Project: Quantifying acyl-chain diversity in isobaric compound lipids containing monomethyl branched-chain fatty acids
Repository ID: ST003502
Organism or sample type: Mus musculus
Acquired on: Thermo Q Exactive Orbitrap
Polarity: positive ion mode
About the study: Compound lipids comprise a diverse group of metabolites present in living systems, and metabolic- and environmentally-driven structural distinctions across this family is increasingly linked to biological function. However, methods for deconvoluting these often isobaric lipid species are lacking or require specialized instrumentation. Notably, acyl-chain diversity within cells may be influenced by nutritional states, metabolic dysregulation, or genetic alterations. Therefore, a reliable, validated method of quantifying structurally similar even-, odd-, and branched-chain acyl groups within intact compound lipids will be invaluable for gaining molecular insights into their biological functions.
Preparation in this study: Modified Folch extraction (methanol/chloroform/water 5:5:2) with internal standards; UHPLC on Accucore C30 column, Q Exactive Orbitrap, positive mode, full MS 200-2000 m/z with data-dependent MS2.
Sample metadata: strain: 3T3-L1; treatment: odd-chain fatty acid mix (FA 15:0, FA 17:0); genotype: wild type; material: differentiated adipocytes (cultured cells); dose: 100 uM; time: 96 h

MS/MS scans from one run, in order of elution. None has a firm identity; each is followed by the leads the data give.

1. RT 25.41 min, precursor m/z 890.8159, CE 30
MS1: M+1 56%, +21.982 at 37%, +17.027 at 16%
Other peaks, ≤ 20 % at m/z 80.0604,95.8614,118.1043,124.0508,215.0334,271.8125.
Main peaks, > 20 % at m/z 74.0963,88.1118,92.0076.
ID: Ion formula C56H108NO6+; adduct and structure open. This scan alone may not settle the call.

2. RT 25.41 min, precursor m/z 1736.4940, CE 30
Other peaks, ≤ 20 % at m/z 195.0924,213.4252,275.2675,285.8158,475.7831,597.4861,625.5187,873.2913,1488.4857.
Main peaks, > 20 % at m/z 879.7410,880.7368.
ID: Best ion formula, uncertain: C110H200NaO12+. Another ion of the same compound would help confirm this. Some main peaks are unassigned, so the spectrum may be mixed.

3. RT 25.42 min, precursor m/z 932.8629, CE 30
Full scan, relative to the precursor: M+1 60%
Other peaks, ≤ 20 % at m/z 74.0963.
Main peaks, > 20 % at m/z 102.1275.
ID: Best ion formula, uncertain: C59H114NO6+.

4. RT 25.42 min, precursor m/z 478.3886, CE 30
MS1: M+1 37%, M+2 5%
Main peaks, > 20 % at m/z 88.1118 [C5H14N+].
ID: Best ion formula, uncertain: C29H52NO4+. Likely class: Steroids and steroid derivatives. This scan alone may not settle the call.

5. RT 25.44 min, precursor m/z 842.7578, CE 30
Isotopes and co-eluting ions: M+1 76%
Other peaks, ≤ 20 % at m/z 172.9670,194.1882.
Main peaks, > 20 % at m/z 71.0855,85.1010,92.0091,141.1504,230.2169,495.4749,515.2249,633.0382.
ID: Small ions: 85.1010 C6H13+, 71.0855 C5H11+.

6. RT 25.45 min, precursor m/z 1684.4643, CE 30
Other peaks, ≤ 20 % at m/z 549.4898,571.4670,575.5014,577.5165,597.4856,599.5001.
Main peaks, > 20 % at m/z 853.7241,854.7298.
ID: Best ion formula, uncertain: C106H196NaO12+. Another ion of the same compound would help confirm this. Some main peaks are unassigned, so the spectrum may be mixed.

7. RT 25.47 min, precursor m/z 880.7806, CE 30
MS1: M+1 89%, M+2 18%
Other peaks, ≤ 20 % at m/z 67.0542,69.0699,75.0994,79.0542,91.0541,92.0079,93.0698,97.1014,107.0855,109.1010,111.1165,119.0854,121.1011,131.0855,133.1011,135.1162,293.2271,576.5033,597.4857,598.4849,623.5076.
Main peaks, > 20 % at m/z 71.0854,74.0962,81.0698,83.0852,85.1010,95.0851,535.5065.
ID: Small ions: 135.1162 C10H15+, 133.1011 C10H13+, 131.0855 C10H11+, 121.1011 C9H13+, 119.0854 C9H11+, 111.1165 C8H15+, 109.1010 C8H13+, 107.0855 C8H11+, 97.1014 C7H13+, 95.0851 C7H11+, 93.0698 C7H9+, 91.0541 C7H7+, 85.1010 C6H13+, 83.0852 C6H11+, 81.0698 C6H9+, 79.0542 C6H7+, 74.0962 C4H12N+, 71.0854 C5H11+, 69.0699 C5H9+, 67.0542 C5H7+.

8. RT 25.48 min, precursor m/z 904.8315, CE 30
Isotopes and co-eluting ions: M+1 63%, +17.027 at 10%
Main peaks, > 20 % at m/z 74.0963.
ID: Best ion formula, uncertain: C57H110NO6+.

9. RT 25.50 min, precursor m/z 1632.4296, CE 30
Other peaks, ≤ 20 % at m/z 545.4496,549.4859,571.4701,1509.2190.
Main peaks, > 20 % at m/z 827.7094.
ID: Best ion formula, uncertain: C102H192NaO12+. Another ion of the same compound would help confirm this. Some main peaks are unassigned, so the spectrum may be mixed.

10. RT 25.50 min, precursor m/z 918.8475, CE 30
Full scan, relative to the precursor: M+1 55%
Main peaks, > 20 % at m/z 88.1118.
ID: Best ion formula, uncertain: C58H112NO6+. Likely class: Glycerolipids. This scan alone may not settle the call.

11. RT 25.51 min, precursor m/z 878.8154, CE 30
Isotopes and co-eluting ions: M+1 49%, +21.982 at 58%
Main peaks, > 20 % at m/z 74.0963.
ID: Best ion formula, uncertain: C55H108NO6+.

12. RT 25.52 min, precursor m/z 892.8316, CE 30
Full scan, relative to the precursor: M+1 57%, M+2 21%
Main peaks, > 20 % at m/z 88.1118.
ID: Best ion formula, uncertain: C56H110NO6+. This scan alone may not settle the call.

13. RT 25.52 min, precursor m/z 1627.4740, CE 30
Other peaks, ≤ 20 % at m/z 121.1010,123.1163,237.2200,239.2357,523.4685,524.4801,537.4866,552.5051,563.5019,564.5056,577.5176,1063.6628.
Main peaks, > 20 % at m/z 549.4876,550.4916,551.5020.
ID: Ion formula C102H196NO12+; adduct and structure open. Another ion of the same compound would help confirm this. Some main peaks are unassigned, so the spectrum may be mixed.

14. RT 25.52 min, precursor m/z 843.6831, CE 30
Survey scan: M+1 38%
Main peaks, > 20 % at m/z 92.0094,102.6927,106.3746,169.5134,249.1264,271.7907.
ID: Ion formula C51H96KO6+; adduct and structure open. Another ion of the same compound would help confirm this. Some main peaks are unassigned, so the spectrum may be mixed.

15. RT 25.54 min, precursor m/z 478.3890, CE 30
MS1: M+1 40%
Main peaks, > 20 % at m/z 88.1118 [C5H14N+].
ID: Best ion formula, uncertain: C29H52NO4+. Likely class: Steroids and steroid derivatives.

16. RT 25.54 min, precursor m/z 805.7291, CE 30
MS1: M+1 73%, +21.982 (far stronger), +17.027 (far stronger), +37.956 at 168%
Other peaks, ≤ 20 % at m/z 111.1171 [C8H15+],121.1016 [C9H13+],135.1173 [C10H15+],151.1485 [C11H19+],172.0450,238.7417,239.2371 [C16H31O+],261.0488,300.9505,326.7350,437.7126.
Main peaks, > 20 % at m/z 57.0700 [C4H9+],67.0546 [C5H7+],69.0700 [C5H9+],71.0853 [C5H11+],81.0696 [C6H9+],83.0858 [C6H11+],85.1014 [C6H13+],95.0852 [C7H11+],97.1015 [C7H13+],109.1015 [C8H13+],123.1166 [C9H15+],549.4894,551.5013 [C35H67O4+].
ID: Best ion formula, uncertain: C51H97O6+.

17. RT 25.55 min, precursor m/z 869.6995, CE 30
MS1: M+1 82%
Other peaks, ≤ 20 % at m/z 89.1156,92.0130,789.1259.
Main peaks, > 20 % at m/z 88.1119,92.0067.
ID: Best ion formula, uncertain: C53H98KO6+. Another ion of the same compound would help confirm this. Some main peaks are unassigned, so the spectrum may be mixed.

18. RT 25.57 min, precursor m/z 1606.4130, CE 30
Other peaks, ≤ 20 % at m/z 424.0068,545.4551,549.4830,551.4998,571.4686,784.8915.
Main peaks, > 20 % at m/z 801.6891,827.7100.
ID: Best ion formula, uncertain: C102H189O12+. Another ion of the same compound would help confirm this. Some main peaks are unassigned, so the spectrum may be mixed.

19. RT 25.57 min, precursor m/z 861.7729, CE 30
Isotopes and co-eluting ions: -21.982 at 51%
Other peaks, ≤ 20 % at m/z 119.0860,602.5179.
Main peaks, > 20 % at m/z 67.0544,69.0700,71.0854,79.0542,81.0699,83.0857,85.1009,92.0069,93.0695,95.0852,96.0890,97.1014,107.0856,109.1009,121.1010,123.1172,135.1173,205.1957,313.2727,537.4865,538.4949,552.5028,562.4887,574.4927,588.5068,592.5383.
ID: Best ion formula, uncertain: C54H102NO6+.
